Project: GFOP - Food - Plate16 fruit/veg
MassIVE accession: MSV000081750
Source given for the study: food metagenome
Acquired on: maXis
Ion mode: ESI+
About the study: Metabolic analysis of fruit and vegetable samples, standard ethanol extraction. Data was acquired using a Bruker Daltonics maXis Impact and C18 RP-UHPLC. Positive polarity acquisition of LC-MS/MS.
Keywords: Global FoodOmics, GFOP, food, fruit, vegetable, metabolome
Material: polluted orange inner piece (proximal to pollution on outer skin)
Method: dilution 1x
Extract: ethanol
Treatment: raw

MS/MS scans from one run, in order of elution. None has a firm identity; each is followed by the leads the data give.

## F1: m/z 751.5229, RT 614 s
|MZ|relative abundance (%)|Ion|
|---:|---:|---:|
|148.9981|100|C2H7NaO4P+|
|751.5252|75|C41H77NaO8P+ (precursor)|
|625.5164|54||
|603.5370|39||
|749.5091|34||
|626.5231|29|C39H71NaO4+•|
|748.4941|19||
|623.4998|17||
|469.2708|12|C25H42O6P+|
|622.4889|12||
|167.0069|11|C2H9NaO5P+|
|604.5429|9||
|601.5150|8|C37H70NaO4+|
|470.2739|6||
|577.5064|6||
|605.5614|6||
|643.5174|6|C39H73NaO3P+|
|747.4924|5||
|624.5013|5||
|627.4990|5|C40H67O5+|
|625.4493|5||
|135.1127|5||
|265.2512|5||
Result: Likely formula C41H77O8P ([M+Na]+, ion C41H77NaO8P+). Likely class: Glycerophospholipids. (p = 0.98).
Structure candidates for C41H77O8P [M+Na]+, most likely first: CCCCCCCCC=CCCCCCCCC(=O)OCC(COP(=O)(O)OCC)OC(=O)CCCCCCCC=CCCCCCCCC: 0.30 | CCCCCCCCC=CCCCCCCCC(=O)OCC(COP(=O)(OC)OC)OC(=O)CCCCCCCC=CCCCCCCCC: 0.07 | something else: 0.63

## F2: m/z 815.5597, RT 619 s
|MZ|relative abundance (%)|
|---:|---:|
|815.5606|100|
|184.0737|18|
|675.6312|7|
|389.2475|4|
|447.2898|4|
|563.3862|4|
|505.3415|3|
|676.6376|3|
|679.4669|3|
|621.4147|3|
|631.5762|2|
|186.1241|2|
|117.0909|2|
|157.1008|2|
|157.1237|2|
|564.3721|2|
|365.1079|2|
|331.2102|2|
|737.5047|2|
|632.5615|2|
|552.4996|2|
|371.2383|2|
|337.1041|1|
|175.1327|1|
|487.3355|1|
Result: Low-mass fragments fit 157.1008 C12H13+, 117.0909 C6H13O2+. No formula scored well. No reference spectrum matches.

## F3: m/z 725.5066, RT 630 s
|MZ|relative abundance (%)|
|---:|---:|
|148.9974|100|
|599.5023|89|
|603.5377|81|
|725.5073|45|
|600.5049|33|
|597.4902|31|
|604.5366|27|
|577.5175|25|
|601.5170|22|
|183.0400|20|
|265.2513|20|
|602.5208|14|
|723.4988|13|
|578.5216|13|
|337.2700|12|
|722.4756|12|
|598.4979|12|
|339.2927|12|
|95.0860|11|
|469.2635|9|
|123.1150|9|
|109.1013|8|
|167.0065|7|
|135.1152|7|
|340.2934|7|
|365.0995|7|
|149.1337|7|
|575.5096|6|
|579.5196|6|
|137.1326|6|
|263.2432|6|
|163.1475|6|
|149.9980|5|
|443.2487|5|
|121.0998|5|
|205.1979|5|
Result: Low-mass fragments fit 163.1475 C12H19+, 137.1326 C10H17+, 109.1013 C8H13+, 95.0860 C7H11+. No formula scored well. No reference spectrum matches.

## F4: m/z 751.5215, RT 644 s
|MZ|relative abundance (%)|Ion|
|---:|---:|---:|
|148.9968|100|C2H7NaO4P+|
|751.5242|70|C41H77NaO8P+ (precursor)|
|625.5220|53||
|603.5320|27|C37H72NaO4+|
|626.5241|26||
|749.5001|21||
|604.5395|18||
|577.5206|14|C37H69O4+|
|167.0052|10||
|623.5087|10||
|469.2613|10||
|748.5074|9||
|605.5416|7||
|627.5188|7||
|622.4850|7||
|643.5287|6||
|135.1189|5||
|265.2464|5||
|247.2420|5|C18H31+|
|487.2888|5||
Result: Likely formula C41H77O8P ([M+Na]+, ion C41H77NaO8P+). Likely class: Glycerophospholipids. (p = 0.97).
Structure candidates for C41H77O8P [M+Na]+, most likely first: CCCCCCCCC=CCCCCCCCC(=O)OCC(COP(=O)(O)OCC)OC(=O)CCCCCCCC=CCCCCCCCC: 0.30 | CCCCCCCCC=CCCCCCCCC(=O)OCC(COP(=O)(OC)OC)OC(=O)CCCCCCCC=CCCCCCCCC: 0.07 | something else: 0.63

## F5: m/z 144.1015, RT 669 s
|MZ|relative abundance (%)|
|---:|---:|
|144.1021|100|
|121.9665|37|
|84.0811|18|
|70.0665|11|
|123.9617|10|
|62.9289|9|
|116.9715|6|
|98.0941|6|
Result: Neutral losses: C2H4O2 to 84.0811. Low-mass fragments fit 84.0811 C5H10N+. No formula scored well. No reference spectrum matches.

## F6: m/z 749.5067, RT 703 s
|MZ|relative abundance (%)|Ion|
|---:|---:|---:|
|148.9967|100|C2H7NaO4P+|
|749.5127|58|C41H75NaO8P+ (precursor)|
|746.4838|42||
|623.5014|39||
|747.4837|37||
|625.5132|33||
|603.5342|32|C39H71O4+|
|624.5074|22||
|601.5199|18|C39H69O4+|
|604.5352|16||
|469.2692|15|C23H43NaO6P+|
|602.5308|12||
|467.2553|11|C25H40O6P+|
|626.5191|10||
|575.5025|9||
|621.4825|8||
|489.2332|5||
|745.4678|5||
|167.0132|5||
Result: Likely formula C41H75O8P ([M+Na]+, ion C41H75NaO8P+). Likely class: Glycerophospholipids. (p = 0.95).
Structure candidates for C41H75O8P [M+Na]+, most likely first: CCCCCC=CCC=CCCCCCCCC(=O)OC(COC(=O)CCCCCCCC=CCCCCCCCC)COP(=O)(O)OCC: 0.30 | CCC=CCC=CCC=CCCCCCCCCCC(=O)OC(COC(=O)CCCCCCCCCCCCCCC)COP(=O)(O)OCC: 0.08 | CCCC=CCC=CCCCCCCCC(=O)OC(COC(=O)CCCCCCCCCC=CCCCCCCCC)COP(=O)(O)OCC: 0.04 | something else: 0.58

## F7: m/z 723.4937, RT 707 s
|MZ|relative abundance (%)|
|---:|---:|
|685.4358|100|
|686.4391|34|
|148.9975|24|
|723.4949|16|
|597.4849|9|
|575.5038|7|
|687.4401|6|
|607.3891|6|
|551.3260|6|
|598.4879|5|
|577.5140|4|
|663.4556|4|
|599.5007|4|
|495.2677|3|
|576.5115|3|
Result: Ion formula probably C39H73NaO8P+. Some main peaks are unassigned, so the spectrum may be mixed.

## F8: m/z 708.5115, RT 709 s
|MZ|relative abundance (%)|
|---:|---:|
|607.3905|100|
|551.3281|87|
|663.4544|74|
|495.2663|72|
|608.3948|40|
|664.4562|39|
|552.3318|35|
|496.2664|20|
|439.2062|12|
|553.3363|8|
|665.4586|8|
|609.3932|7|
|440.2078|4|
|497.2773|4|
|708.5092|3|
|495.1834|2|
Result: Neutral losses: C2H7N to 663.4544. Ranked ion formulas (unconfirmed): C44H71NO4P+ 0.16. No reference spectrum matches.

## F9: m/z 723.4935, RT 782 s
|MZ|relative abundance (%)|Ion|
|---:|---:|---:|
|148.9972|100|C2H7NaO4P+|
|723.4922|79|C39H73NaO8P+ (precursor)|
|597.4911|46||
|575.5041|33|C37H67O4+|
|467.2549|19||
|577.5153|18|C35H70NaO4+|
|576.5074|17||
|598.4931|17||
|599.5024|15|C37H68NaO4+|
|167.0059|11||
|595.4843|8|C36H68O4P+|
|578.5276|8||
|685.4247|8||
|443.2545|7|C23H40O6P+|
|721.4575|7||
|600.5014|7||
|109.1016|7|C8H13+|
|601.5178|6|C37H70NaO4+|
|239.2392|5||
Result: Tentatively CCCCCC=CCC=CCCCCCCCC(=O)OCC(COP(=O)(O)OCC)OC(=O)CCCCCCCCCCCCCCC or a related isomer (C39H73O8P, [M+Na]+). Likely class: Glycerophospholipids. (p = 0.53).
Structure candidates for C39H73O8P [M+Na]+, most likely first: 1-palmitoyl-2-linoleoyl-glycero-3-phosphoethanol, CCCCCC=CCC=CCCCCCCCC(=O)OC(COC(=O)CCCCCCCCCCCCCCC)COP(=O)(O)OCC: 0.30 | CCCCCC=CCC=CCCCCCCCC(=O)OCC(COP(=O)(O)OCC)OC(=O)CCCCCCCCCCCCCCC: 0.20 | CCCCCC=CCC=CCCCCCCCC(=O)OC(COC(=O)C(C)CCCCCCCCCCCCC)COP(=O)(O)OCC: 0.04 | something else: 0.46
